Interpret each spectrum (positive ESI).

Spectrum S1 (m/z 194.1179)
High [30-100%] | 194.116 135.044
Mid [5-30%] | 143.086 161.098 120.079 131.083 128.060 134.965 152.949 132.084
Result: Ion C11H16NO2+, likely [M+H]+ of C11H15NO2; structure open. Retention time: 321 s.

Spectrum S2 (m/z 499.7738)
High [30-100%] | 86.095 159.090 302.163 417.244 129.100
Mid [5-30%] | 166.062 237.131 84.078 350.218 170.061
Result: By mass alone: 86.095 C5H12N+. No formula scored well. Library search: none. Retention time: 284 s.

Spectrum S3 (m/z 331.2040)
High [30-100%] | 331.204 [C16H31N2O3S+ precursor] 210.185 [C13H24NO+ (loss of C3H7NO2S)]
Mid [5-30%] | 286.184 268.175 [C14H24N2O3+•] 314.177 [C16H28NO3S+ (loss of NH3)] 269.168 [C14H25N2OS+ (loss of C2H6O2)] 173.128 [C8H17N2O2+ (loss of C8H14OS)]
Low [0-5%] | 163.147 [C12H19+ (loss of C4H12N2O3S)] 211.184 285.198 [C15H29N2OS+ (loss of CH2O2)]
Result: The ion is C16H31N2O3S+. Likely class: Carboxylic acids and derivatives. A better scan would help confirm this. Retention time: 315 s.

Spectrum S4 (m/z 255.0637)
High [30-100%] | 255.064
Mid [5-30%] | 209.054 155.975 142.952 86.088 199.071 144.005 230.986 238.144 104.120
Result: Ion formula probably C15H11O4+. A better scan would help confirm this. Retention time: 307 s.

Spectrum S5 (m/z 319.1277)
High [30-100%] | 241.095 [C14H13N2O2+ (loss of C2H6O3)] 283.106 [C16H15N2O3+ (loss of 2 H2O)] 301.117 [C16H17N2O4+ (loss of H2O)] 302.103 198.077 [C12H10N2O+•]
Mid [5-30%] | 256.093 240.086 [C11H14NO5+ (loss of C5H5N)] 213.104 226.074 162.051
Result: Ion C16H19N2O5+, likely [M+H]+ of C16H18N2O5; structure open. Retention time: 272 s.

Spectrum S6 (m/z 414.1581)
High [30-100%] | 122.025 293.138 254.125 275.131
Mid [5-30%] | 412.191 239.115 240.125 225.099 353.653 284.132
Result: No formula scored well. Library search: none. Retention time: 312 s.

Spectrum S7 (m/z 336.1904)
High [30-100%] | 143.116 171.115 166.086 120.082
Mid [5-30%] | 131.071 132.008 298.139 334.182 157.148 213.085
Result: Ion formula probably C17H26N3O4+. Retention time: 266 s.

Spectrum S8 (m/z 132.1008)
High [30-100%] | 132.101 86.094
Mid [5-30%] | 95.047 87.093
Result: The ion is C6H14NO2+. A better scan would help confirm this. Retention time: 306 s.

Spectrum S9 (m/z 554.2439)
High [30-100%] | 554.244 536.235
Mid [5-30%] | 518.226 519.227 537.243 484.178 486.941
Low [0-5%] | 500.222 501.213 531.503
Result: Ranked ion formulas (unconfirmed): C27H35F3N3O6+ (score 0.11, explains 76%). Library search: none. Retention time: 324 s.

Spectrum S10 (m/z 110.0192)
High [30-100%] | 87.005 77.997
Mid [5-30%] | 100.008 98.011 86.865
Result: Probably not a sample metabolite as such: magnesium adduct ion, MgC2H7O2Na+. A better scan would help confirm this. Retention time: 271 s.

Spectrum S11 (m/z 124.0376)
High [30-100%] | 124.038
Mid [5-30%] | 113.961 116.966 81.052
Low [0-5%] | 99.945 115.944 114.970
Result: Likely inorganic or metal-containing ion. A better scan would help confirm this. Retention time: 265 s.

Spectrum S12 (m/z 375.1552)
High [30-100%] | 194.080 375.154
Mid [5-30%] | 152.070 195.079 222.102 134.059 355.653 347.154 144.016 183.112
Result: Ranked ion formulas (unconfirmed): C19H23N2O6+ (score 0.12, explains 67%). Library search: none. Retention time: 285 s.

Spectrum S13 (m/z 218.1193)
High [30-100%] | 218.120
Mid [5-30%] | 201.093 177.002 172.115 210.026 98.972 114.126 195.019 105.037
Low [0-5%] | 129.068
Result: Ion formula probably C10H20NO2S+. A better scan would help confirm this. Retention time: 296 s.

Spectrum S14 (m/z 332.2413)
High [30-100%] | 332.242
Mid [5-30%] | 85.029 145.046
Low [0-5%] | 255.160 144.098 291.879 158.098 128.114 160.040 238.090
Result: The ion is C17H34NO5+. A better scan would help confirm this. Retention time: 327 s.

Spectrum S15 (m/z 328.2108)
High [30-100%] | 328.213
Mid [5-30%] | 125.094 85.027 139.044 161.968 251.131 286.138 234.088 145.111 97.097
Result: By mass alone: 85.027 C4H5O2+. No formula scored well. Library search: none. Retention time: 279 s.

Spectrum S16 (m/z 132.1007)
High [30-100%] | 86.096 [C5H12N+ (loss of CH2O2)]
Mid [5-30%] | 132.101 [C6H14NO2+ precursor] 113.058 108.915 88.074 [C4H10NO+ (loss of C2H4O)] 86.003
Result: Ion C6H14NO2+, likely [M+H]+ of C6H13NO2; structure open. Retention time: 273 s.
Candidates for C6H13NO2 [M+H]+, with the chance of each: Leucine, CC(C)CC(N)C(=O)O (0.11); something else (0.89)

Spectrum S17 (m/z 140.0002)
High [30-100%] | 98.974 [H3O4S+ (loss of C2H3N)]
Mid [5-30%] | 116.987 79.023 78.985 [CH3O2S+ (loss of CH3NO2)] 100.940 120.997
Result: Ion formula probably C2H6NO4S+. A better scan would help confirm this. Retention time: 266 s.

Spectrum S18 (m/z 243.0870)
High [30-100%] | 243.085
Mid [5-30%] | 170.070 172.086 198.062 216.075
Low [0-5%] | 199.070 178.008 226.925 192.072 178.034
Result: Tentatively lumichrome, Cc1cc2nc3[nH]c(=O)[nH]c(=O)c3nc2cc1C (C12H10N4O2, [M+H]+). Retention time: 279 s.

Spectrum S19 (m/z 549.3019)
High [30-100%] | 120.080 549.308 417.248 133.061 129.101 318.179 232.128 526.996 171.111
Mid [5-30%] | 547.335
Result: By mass alone: 120.080 C8H10N+. No formula scored well. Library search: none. Retention time: 265 s.

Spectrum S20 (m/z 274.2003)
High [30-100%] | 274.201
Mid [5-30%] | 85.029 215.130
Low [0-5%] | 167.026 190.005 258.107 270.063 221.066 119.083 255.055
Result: Ion formula probably C14H28NO4+. Retention time: 271 s.

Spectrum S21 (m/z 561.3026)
High [30-100%] | 159.091 [C10H11N2+] 129.100 558.987 104.068
Mid [5-30%] | 559.353 237.132 553.015 86.095 [C5H12N+] 559.016 561.309
Result: Ion formula probably C27H41N6O7+. Retention time: 304 s.

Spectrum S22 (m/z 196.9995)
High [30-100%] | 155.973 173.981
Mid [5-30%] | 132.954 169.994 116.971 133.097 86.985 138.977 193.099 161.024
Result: Ion formula probably C7H5N2O3S+. A better scan would help confirm this. Some main peaks are unassigned, so the spectrum may be mixed. Retention time: 277 s.

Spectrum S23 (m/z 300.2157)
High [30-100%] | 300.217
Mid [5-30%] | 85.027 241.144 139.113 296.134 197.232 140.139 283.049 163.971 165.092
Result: Ion formula probably C16H30NO4+. Retention time: 325 s.

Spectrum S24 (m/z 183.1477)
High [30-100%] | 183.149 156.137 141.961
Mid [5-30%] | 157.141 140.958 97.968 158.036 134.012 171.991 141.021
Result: The ion is C10H19N2O+. A better scan would help confirm this. Retention time: 294 s.

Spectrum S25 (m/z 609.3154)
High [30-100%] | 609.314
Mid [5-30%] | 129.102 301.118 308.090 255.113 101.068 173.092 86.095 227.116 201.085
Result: By mass alone: 86.095 C5H12N+. No formula scored well. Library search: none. Retention time: 271 s.

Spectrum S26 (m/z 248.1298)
High [30-100%] | 159.084 [C8H15OS+ (loss of C3H7NO2)] 248.131 [C11H22NO3S+ precursor] 127.110 [C8H15O+ (loss of C3H7NO2S)] 122.024
Mid [5-30%] | 127.033 182.919 141.000 169.066 174.046 77.002
Result: Ion formula probably C11H22NO3S+. A better scan would help confirm this. Retention time: 268 s.

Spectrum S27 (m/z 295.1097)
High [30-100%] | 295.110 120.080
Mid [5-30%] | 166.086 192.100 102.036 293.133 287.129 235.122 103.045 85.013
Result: Ion formula probably C14H19N2O3S+. A better scan would help confirm this. Retention time: 270 s.

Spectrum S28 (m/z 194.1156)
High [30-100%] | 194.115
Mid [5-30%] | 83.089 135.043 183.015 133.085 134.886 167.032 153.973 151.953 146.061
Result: Ion formula probably C11H16NO2+. A better scan would help confirm this. Retention time: 274 s.

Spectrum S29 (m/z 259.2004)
High [30-100%] | 259.200 [C13H27N2O3+ precursor] 160.132 [C8H18NO2+ (loss of C5H9NO)]
Mid [5-30%] | 86.095 [C5H12N+ (loss of C8H15NO3)] 185.163 [C10H21N2O+ (loss of C3H6O2)] 146.115 158.994 217.936 213.151
Low [0-5%] | 235.170 243.161
Result: Ion formula probably C13H27N2O3+. Retention time: 274 s.

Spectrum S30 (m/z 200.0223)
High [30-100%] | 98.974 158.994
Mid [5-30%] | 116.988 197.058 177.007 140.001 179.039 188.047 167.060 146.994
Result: Probably not a sample metabolite as such: calcium adduct ion, CaC6H10NO4+. A better scan would help confirm this. Retention time: 272 s.

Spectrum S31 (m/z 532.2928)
High [30-100%] | 478.261 [C26H40NO5S+ (loss of 3 H2O)] 496.273 [C26H42NO6S+ (loss of 2 H2O)] 479.261 514.287
Mid [5-30%] | 497.267 126.020 [C2H8NO3S+] 148.005 [C4H6NO3S+] 460.251 [C26H38NO4S+ (loss of H8O4)] 411.251 [C23H39O4S+ (loss of C3H7NO4)] 335.231
Result: Tentatively CC(CC(O)C(=O)NCCS(=O)(=O)O)C1CCC2C3C(O)CC4CC(O)CCC4(C)C3CC(O)C12C or a related isomer (C26H45NO8S, [M+H]+). Retention time: 329 s.
Candidates for C26H45NO8S [M+H]+, with the chance of each: CC(CC(O)C(=O)NCCS(=O)(=O)O)C1CCC2C3C(O)CC4CC(O)CCC4(C)C3CC(O)C12C (0.18); CC(CC(O)C(=O)NCCS(=O)(=O)O)C1CC(O)C2C3C(O)CC4CC(O)CCC4(C)C3CCC12C (0.03); something else (0.79)

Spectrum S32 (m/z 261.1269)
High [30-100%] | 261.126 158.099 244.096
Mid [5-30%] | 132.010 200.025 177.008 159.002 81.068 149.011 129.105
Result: Ion formula probably C11H21N2O3S+. A better scan would help confirm this. Retention time: 290 s.

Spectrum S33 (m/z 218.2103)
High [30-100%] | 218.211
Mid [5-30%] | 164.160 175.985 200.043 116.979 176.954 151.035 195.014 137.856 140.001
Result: Ion formula probably C12H28NO2+. A better scan would help confirm this. Retention time: 289 s.

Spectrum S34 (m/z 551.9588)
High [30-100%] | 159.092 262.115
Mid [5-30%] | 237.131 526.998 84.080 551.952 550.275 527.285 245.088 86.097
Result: By mass alone: 84.080 C5H10N+. No formula scored well. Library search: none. Retention time: 288 s.

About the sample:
Sample origin: Mus musculus
Mass spectrometer: maXis
Title: CalTech murine model autism study
